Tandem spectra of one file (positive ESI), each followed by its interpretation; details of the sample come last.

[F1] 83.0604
56.050	100	C3H6N+
83.060	53	precursor
-> Tentatively Fomepizole, Cc1cn[nH]c1 (C4H6N2, [M+H]+). Eluted at 4.8 min.
Structure candidates for C4H6N2 [M+H]+, most likely first: Fomepizole, Cc1cn[nH]c1: 0.60 | 4-methylimidazole, Cc1cnc[nH]1: 0.05 | something else: 0.35

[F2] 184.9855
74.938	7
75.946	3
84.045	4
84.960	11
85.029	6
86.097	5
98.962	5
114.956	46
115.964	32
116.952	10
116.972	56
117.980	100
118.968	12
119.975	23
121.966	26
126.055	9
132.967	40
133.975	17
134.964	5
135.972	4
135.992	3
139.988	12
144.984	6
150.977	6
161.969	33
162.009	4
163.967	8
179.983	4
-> Likely inorganic or metal-containing ion. Eluted at 4.9 min.

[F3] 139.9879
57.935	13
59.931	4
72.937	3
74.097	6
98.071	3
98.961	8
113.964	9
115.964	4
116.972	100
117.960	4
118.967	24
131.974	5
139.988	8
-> Likely inorganic or metal-containing ion. Eluted at 4.9 min.

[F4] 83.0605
56.050	100	C3H6N+
57.053	3
83.060	52	precursor
-> C4H7N2+; most likely C4H6N2 as [M+H]+. No structure assigned. Eluted at 5.0 min.
Structure candidates for C4H6N2 [M+H]+, most likely first: Fomepizole, Cc1cn[nH]c1: 0.15 | 4-methylimidazole, Cc1cnc[nH]1: 0.08 | 1-Methylimidazole, Cn1ccnc1: 0.08 | 2-Methylimidazole, Cc1ncc[nH]1: 0.04 | something else: 0.65

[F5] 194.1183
58.066	15	C3H8N+
95.049	7	C6H7O+
108.962	4
109.959	24
113.965	6
125.965	3
126.973	4
131.953	2
131.976	4
135.044	46	C8H7O2+
136.049	4
143.976	2
149.061	3
149.961	8
153.949	5
167.070	11
167.974	2
171.961	4
172.978	6
194.118	100	precursor
-> Tentative composition C11H16NO2+. Eluted at 5.0 min.
Structure candidates for C11H16NO2 [M]+, most likely first: (4-carboxyphenyl)methyl-trimethylazanium, C[N+](C)(C)Cc1ccc(C(=O)O)cc1: 0.26 | (3-carboxyphenyl)methyl-trimethylazanium, C[N+](C)(C)Cc1cccc(C(=O)O)c1: 0.03 | something else: 0.71

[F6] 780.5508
57.070	4	C4H9+
67.055	5	C5H7+
71.073	3
71.086	4
81.070	8	C6H9+
86.096	49	C5H12N+
95.085	8	C7H11+
109.101	4
125.000	5	C2H6O4P+
146.982	87
184.073	100	C5H15NO4P+
575.503	3
597.485	11
598.488	5
721.478	4	C41H70O8P+
-> A weak lead: PC 36:5, C44H78NO8P, [M+H]+. Eluted at 4.8 min.

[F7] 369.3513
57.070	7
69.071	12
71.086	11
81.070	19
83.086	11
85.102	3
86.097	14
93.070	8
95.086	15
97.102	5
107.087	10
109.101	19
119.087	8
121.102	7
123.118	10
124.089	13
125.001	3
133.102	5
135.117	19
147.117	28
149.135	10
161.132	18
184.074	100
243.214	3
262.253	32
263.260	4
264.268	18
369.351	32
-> Fragments with one fitting formula: 161.132 C12H17+, 147.117 C11H15+, 135.117 C10H15+, 123.118 C9H15+, 121.102 C9H13+, 119.087 C9H11+, 109.101 C8H13+, 107.087 C8H11+, 97.102 C7H13+, 95.086 C7H11+, 93.070 C7H9+, 86.097 C5H12N+, 83.086 C6H11+, 81.070 C6H9+, 71.086 C5H11+, 69.071 C5H9+, 57.070 C4H9+. Eluted at 4.8 min.

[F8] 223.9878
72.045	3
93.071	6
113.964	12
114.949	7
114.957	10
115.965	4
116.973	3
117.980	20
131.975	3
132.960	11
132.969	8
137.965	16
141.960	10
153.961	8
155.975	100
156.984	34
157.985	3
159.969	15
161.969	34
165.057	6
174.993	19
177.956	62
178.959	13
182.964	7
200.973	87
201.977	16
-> Likely inorganic or metal-containing ion. Eluted at 4.9 min.

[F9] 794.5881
86.096	19	C5H12N+
125.000	4
146.982	13
162.956	4
184.074	100	C5H15NO4P+
185.077	5
-> A weak lead: PC O-34:1;O3, C42H84NO10P, [M+H]+. Eluted at 4.7 min.

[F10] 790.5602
57.034	6	C3H5O+
57.070	21	C4H9+
67.055	4
71.086	19	C5H11+
81.070	5	C6H9+
85.101	10	C6H13+
86.096	45	C5H12N+
91.055	3
95.085	6	C7H11+
104.108	3
125.002	5
146.982	41
184.050	3
184.073	100	C5H15NO4P+
185.077	9
186.081	4
607.504	4
731.498	7
-> A weak lead: PS 36:1, C42H80NO10P, [M+H]+. The call may need more than this one scan. Eluted at 4.8 min.

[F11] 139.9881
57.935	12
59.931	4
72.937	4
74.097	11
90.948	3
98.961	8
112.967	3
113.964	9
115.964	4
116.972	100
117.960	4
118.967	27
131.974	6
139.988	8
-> Likely inorganic or metal-containing ion. Eluted at 4.7 min.

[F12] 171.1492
55.055	6	C4H7+
72.045	55	C3H6NO+
83.086	13	C6H11+
89.071	86	C3H9N2O+
148.971	12
149.941	11
171.149	100	precursor
-> C9H19N2O+; most likely C9H18N2O as [M+H]+. No structure assigned. Eluted at 4.9 min.
Structure candidates for C9H18N2O [M+H]+, most likely first: 3-Cyclohexyl-1,1-dimethylurea, CN(C)C(=O)NC1CCCCC1: 0.27 | something else: 0.73

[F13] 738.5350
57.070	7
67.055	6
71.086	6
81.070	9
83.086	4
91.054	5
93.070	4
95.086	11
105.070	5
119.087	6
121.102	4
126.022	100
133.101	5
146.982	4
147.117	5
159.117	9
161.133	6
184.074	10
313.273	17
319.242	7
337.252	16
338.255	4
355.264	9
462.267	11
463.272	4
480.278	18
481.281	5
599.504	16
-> Fragments with one fitting formula: 161.133 C12H17+, 159.117 C12H15+, 147.117 C11H15+, 133.101 C10H13+, 119.087 C9H11+, 105.070 C8H9+, 95.086 C7H11+, 81.070 C6H9+, 71.086 C5H11+, 67.055 C5H7+, 57.070 C4H9+. Eluted at 5.0 min.

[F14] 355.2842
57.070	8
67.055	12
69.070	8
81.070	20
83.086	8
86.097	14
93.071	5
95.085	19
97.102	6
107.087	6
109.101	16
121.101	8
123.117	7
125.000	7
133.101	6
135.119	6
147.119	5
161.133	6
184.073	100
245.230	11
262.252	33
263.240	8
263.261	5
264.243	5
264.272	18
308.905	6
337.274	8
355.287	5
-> Fragments with one fitting formula: 133.101 C10H13+, 123.117 C9H15+, 121.101 C9H13+, 109.101 C8H13+, 107.087 C8H11+, 97.102 C7H13+, 95.085 C7H11+, 93.071 C7H9+, 86.097 C5H12N+, 83.086 C6H11+, 81.070 C6H9+, 69.070 C5H9+, 67.055 C5H7+, 57.070 C4H9+. Eluted at 4.9 min.

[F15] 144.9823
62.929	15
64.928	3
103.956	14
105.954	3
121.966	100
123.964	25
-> Likely inorganic or metal-containing ion. Eluted at 4.9 min.

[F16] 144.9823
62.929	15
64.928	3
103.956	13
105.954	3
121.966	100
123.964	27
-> Likely inorganic or metal-containing ion. Eluted at 4.7 min.

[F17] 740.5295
57.070	31	C4H9+
67.055	21	C5H7+
69.070	12	C5H9+
71.086	28	C5H11+
79.054	12	C6H7+
81.070	30	C6H9+
83.086	16	C6H11+
85.101	16	C6H13+
86.096	18	C5H12N+
91.054	20	C7H7+
93.070	17	C7H9+
95.085	32	C7H11+
97.102	8	C7H13+
105.070	16	C8H9+
107.087	8	C8H11+
109.101	15	C8H13+
119.086	18	C9H11+
126.022	41
128.018	9
133.101	14	C10H13+
146.984	17	C4H4O4P+
184.073	100	C5H15NO4P+
203.180	10	C15H23+
264.269	12	C18H34N+
313.273	69	C19H37O3+
314.277	13
599.503	41	C39H67O4+
600.506	21
-> Tentative composition C41H75NO8P+. A better scan would help confirm this. Eluted at 5.0 min.

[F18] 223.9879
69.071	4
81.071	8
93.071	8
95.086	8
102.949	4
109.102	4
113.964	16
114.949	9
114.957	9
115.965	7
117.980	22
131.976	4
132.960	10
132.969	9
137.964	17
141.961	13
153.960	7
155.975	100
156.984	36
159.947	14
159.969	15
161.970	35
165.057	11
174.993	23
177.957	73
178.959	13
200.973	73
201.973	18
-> Likely inorganic or metal-containing ion. Eluted at 4.8 min.

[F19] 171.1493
55.055	6	C4H7+
72.045	55	C3H6NO+
83.086	15	C6H11+
89.071	82	C3H9N2O+
131.932	5
148.971	14
149.941	15
150.015	2
171.149	100	precursor
-> C9H19N2O+; most likely C9H18N2O as [M+H]+. No structure assigned. Eluted at 4.7 min.
Structure candidates for C9H18N2O [M+H]+, most likely first: 3-Cyclohexyl-1,1-dimethylurea, CN(C)C(=O)NC1CCCCC1: 0.27 | something else: 0.73

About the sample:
Organism: Mus musculus
Mass spectrometer: Q-Exactive
Preparation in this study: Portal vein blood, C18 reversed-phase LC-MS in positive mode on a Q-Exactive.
Sample metadata: method: C18 reversed-phase, positive mode, Q-Exactive; latitude and longitude as deposited: 32.84 N, 117.26 W; genotype: LDLR knockout; treatment: intermittent hypoxia (IHH); medium: high-fat diet; material: portal vein blood; time: 6 weeks
Data set: Mouse Blood Metabolites
